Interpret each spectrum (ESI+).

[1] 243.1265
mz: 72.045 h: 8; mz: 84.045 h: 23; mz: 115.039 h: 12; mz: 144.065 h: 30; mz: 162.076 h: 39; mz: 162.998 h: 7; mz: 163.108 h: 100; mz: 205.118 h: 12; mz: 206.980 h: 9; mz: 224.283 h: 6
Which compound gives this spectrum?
Unassigned. Observed at 1.0 min.

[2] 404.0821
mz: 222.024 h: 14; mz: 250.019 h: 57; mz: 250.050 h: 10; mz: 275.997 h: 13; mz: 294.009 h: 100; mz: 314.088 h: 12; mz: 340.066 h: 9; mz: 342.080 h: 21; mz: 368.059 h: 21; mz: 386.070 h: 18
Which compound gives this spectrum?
No confident match or formula. Observed at 3.3 min.

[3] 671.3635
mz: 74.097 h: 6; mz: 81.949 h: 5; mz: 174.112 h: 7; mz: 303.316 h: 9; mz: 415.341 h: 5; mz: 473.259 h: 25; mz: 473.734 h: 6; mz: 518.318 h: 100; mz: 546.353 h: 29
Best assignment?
Fragments with one fitting formula: 174.112 C8H16NO3+, 74.097 C4H12N+. Observed at 3.8 min.

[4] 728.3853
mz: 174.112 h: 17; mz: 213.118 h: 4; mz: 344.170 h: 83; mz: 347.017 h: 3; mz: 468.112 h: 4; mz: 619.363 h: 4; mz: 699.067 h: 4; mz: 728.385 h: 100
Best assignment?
Likely formula C36H57NO14 ([M+H]+, ion C36H58NO14+). Likely class: Organooxygen compounds. A better scan would help confirm this. Observed at 5.1 min.
Fragment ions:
- 174.112: C8H16NO3+
- 344.170: C16H26NO7+
- 728.385: C36H58NO14+ (precursor)

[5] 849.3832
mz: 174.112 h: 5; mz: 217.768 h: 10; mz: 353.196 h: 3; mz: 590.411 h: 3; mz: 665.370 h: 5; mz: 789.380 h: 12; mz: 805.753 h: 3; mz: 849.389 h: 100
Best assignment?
Ion formula probably C46H58KN4O9+. A better scan would help confirm this. Observed at 5.3 min.

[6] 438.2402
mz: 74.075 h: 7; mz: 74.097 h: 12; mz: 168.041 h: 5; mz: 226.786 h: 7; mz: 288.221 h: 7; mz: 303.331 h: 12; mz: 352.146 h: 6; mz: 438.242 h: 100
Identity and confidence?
Ion formula C28H33NNaO2+; adduct and structure open. This ion alone may not settle the call. Observed at 5.8 min.

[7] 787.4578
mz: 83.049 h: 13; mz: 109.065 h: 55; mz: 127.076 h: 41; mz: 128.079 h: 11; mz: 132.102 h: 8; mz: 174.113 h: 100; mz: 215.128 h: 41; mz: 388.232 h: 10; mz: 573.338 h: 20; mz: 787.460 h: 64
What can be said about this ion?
Likely formula C39H66N2O14 ([M+H]+, ion C39H67N2O14+). Observed at 5.9 min.
Fragment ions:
- 83.049: C5H7O+
- 109.065: C7H9O+
- 127.076: C7H11O2+
- 132.102: C6H14NO2+
- 174.113: C8H16NO3+
- 215.128: C11H19O4+
- 388.232: C19H34NO7+
- 573.338: C28H49N2O10+
- 787.460: C39H67N2O14+ (precursor)

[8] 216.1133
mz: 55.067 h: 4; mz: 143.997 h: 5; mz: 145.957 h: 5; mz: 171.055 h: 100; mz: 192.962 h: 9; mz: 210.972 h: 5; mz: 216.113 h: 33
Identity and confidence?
Likely formula C12H13N3O ([M+H]+, ion C12H14N3O+). A better scan would help confirm this. Observed at 7.9 min.
Fragment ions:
- 171.055: C10H7N2O+ (loss of C2H7N)
- 216.113: C12H14N3O+ (precursor)

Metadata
Instrument: Q Exactive HF
Preparation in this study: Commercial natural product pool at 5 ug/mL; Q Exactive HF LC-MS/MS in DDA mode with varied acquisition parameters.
Run details: dose: 5 ug/mL; method: DDA, NCE 20; material: commercial natural products pool
Title: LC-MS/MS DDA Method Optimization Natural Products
